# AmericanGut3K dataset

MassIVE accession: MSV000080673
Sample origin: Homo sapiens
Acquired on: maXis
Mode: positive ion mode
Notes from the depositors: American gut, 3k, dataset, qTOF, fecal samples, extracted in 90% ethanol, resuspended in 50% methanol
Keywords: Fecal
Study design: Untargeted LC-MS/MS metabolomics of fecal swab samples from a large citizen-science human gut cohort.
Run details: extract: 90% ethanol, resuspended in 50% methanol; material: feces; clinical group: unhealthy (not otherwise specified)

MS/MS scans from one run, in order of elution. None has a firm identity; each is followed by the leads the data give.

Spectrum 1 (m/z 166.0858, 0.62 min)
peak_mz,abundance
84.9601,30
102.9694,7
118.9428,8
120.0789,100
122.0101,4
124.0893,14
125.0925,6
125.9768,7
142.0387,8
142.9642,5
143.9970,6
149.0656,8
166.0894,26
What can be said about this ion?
Best ion formula, uncertain: C9H12NO2+. This scan alone may not settle the call.

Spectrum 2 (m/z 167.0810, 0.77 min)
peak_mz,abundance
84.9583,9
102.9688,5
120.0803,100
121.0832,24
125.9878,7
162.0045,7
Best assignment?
Best ion formula, uncertain: C8H11N2O2+. The call may need more than this one scan.

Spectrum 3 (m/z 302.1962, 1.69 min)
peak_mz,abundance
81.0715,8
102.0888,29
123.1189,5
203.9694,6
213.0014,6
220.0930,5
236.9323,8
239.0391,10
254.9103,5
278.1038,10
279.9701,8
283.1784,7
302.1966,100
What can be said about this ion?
The ion is C15H28NO5+. This scan alone may not settle the call.

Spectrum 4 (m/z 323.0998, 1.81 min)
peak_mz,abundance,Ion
130.0849,6,C6H12NO2+
161.0199,7,
199.1683,7,
207.0522,7,C6H12N2O4P+
208.0517,7,
251.0778,10,C8H16N2O5P+
262.1039,6,
277.0959,100,C10H18N2O5P+
278.0990,16,
295.0529,7,
295.1096,7,
302.1104,10,
316.9726,10,
323.0984,22,precursor
Identity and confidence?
Best ion formula, uncertain: C11H20N2O7P+. This scan alone may not settle the call.
Chance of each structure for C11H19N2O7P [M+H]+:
  CC(C)(C)c1onc(OCP(=O)(O)O)c1CC(N)C(=O)O 27%
  not listed 73%

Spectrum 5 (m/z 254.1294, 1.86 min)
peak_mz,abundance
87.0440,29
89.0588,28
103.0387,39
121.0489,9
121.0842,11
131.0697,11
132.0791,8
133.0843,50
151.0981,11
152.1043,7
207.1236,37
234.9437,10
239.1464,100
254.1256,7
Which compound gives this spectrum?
No formula scored well. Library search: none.

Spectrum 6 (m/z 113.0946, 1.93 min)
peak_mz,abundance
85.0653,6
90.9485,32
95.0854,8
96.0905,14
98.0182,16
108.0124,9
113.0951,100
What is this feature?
Low-mass fragments fit 95.0854 C7H11+, 85.0653 C5H9O+. No formula scored well. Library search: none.

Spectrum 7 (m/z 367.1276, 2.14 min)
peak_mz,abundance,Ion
145.0149,6,
202.9861,5,
233.0703,8,C15H9N2O+
251.0762,21,
252.0823,9,
259.0856,5,C17H11N2O+
277.0900,13,
287.0955,5,
302.1321,5,
311.3364,6,
321.1224,100,C19H17N2O3+
322.1211,14,
Annotation?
Ion C20H19N2O5+, likely [M+H]+ of C20H18N2O5; structure open. This scan alone may not settle the call.

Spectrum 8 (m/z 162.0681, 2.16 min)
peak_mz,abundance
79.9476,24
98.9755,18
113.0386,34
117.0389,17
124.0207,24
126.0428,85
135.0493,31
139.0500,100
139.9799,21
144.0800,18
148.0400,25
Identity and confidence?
No formula scored well. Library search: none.

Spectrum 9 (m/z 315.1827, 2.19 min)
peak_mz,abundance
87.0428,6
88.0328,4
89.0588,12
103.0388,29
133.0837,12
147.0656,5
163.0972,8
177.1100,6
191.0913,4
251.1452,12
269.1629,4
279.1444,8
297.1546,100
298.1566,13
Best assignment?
Reads as magnesium adduct ion (MgC15H31O3S+).

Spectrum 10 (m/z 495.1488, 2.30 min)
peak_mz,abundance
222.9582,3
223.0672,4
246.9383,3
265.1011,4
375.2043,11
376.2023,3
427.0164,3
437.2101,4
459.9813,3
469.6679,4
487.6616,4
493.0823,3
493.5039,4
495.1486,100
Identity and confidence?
Best ion formula, uncertain: C19H28KN4O9+. This ion alone may not settle the call.

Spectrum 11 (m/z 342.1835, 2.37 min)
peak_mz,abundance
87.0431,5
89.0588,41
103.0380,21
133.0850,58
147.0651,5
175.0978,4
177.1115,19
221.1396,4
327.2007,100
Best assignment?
Reads as magnesium adduct ion (MgC18H28N3S+).

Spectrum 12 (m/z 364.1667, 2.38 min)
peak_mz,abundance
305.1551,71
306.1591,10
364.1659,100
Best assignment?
The ion is C21H22N3O3+. This scan alone may not settle the call.

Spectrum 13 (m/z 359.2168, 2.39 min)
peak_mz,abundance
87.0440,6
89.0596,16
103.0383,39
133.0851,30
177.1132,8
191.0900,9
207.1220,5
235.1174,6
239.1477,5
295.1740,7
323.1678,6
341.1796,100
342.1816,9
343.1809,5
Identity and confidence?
Low-mass fragments fit 103.0383 C4H7O3+, 89.0596 C4H9O2+, 87.0440 C4H7O2+. Commonly read as 89.0596 (polyethylene glycol unit), though other structures fit. No formula scored well. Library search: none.

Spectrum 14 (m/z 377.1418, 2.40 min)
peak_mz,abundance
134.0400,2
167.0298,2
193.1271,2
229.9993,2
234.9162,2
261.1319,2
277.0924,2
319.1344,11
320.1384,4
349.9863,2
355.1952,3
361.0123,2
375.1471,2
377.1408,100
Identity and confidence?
Best ion formula, uncertain: C14H26NaO10+. This scan alone may not settle the call.

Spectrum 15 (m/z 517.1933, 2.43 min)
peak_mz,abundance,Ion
173.0881,6,
235.0381,6,
236.9088,6,
237.0604,6,C8H13O8+
265.0276,6,
273.1392,6,
284.9541,6,
352.1956,8,
437.2325,100,C18H38NaO10+
438.2018,14,
438.2469,8,
439.2428,15,
514.6213,8,
515.2131,13,
What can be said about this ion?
Best ion formula, uncertain: C18H38NaO13S+. This ion alone may not settle the call.

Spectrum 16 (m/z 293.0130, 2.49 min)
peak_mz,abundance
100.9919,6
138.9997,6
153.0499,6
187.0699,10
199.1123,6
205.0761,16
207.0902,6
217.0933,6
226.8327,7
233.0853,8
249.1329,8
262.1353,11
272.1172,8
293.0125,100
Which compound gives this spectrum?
The ion is C9H10N4NaO2S2+. This ion alone may not settle the call.

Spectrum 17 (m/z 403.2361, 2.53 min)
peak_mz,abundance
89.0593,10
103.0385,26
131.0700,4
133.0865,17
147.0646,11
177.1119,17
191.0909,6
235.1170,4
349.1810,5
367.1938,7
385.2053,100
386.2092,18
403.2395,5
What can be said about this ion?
Reads as magnesium adduct ion (MgC14H36N4O6Na+).

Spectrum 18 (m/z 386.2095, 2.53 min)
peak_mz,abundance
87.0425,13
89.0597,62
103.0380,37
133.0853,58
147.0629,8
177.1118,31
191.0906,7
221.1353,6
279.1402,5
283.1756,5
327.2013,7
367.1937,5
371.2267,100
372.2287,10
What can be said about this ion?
Reads as magnesium adduct ion (MgC13H34N2O9+). This scan alone may not settle the call.

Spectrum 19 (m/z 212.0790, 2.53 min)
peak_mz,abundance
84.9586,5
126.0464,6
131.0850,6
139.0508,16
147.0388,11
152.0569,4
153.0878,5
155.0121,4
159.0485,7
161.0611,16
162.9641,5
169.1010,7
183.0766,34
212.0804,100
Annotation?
Precursor loses C2H4O2 to 152.0569. No formula scored well. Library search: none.

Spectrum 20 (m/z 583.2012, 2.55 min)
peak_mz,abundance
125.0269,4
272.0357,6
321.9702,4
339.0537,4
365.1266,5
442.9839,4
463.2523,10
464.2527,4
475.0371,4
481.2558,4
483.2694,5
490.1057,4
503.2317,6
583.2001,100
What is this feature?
Precursor loses HPO3 to 503.2317. No formula scored well. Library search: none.

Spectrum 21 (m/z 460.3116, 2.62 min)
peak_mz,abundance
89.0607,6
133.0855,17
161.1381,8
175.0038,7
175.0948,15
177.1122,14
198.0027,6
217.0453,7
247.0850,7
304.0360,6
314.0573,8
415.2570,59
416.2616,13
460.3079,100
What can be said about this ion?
Best ion formula, uncertain: C20H46NO10+. This scan alone may not settle the call.

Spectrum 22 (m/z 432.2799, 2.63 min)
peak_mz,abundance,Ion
89.0592,34,C4H9O2+ (*CCOCCO)
133.0852,31,C6H13O3+ (*CCOCCOCCO)
177.1107,18,C8H17O4+ (*CCOCCOCCOCCO)
221.1375,7,C10H21O5+ (*CCOCCOCCOCCOCCO)
415.2531,100,C18H39O10+
416.2565,18,
432.2798,37,precursor
Best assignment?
[M+NH4]+ of C18H38O10, probably Nonaethylene glycol, OCCOCCOCCOCCOCCOCCOCCOCCOCCO. Likely class: Organooxygen compounds.
Chance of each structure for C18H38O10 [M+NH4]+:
  Nonaethylene glycol, OCCOCCOCCOCCOCCOCCOCCOCCOCCO 87%
  not listed 13%

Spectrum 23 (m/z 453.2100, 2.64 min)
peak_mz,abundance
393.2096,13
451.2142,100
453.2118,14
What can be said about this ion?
The ion is C18H38KO10+. This ion alone may not settle the call. Much of the strong signal is not assigned to this ion.

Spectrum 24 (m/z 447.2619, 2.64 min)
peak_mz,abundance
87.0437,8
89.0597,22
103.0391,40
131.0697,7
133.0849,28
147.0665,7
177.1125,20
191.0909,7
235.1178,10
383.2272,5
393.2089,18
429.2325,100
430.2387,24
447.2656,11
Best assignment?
Low-mass fragments fit 103.0391 C4H7O3+, 89.0597 C4H9O2+, 87.0437 C4H7O2+. Commonly read as 89.0597 (polyethylene glycol unit), though other structures fit. No formula scored well. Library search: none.

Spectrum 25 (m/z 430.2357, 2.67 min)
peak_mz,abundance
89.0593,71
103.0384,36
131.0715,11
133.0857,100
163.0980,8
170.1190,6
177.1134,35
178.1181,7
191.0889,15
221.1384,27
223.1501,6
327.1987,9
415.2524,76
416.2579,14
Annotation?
Low-mass fragments fit 103.0384 C4H7O3+, 89.0593 C4H9O2+. Commonly read as 89.0593 (polyethylene glycol unit), though other structures fit. No formula scored well. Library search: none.

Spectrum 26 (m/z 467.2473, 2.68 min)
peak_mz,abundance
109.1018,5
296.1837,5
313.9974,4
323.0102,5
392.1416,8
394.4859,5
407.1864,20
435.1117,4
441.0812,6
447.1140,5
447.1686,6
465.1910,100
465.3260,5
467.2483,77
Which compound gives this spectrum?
Best ion formula, uncertain: C19H40NaO11+. This ion alone may not settle the call.

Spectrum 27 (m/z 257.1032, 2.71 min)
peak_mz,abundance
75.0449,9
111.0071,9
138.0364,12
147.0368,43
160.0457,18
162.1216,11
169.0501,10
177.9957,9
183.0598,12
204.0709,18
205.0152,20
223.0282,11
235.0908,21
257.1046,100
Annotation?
Low-mass fragments fit 111.0071 C5H3O3+, 75.0449 C3H7O2+. No formula scored well. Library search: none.

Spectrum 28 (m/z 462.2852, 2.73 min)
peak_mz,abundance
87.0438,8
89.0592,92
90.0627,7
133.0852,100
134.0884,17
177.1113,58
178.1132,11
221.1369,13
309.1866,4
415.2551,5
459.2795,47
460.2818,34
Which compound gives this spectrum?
Low-mass fragments fit 89.0592 C4H9O2+, 87.0438 C4H7O2+. Commonly read as 89.0592 (polyethylene glycol unit), though other structures fit. Candidate ion formulas, none certain: C26H40NO6+ 0.19. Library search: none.

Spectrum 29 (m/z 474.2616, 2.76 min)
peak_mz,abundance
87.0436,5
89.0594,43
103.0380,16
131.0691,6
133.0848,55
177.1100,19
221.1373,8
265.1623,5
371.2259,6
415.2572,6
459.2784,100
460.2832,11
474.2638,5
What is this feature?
Low-mass fragments fit 103.0380 C4H7O3+, 89.0594 C4H9O2+, 87.0436 C4H7O2+. Commonly read as 89.0594 (polyethylene glycol unit), though other structures fit. No formula scored well. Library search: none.
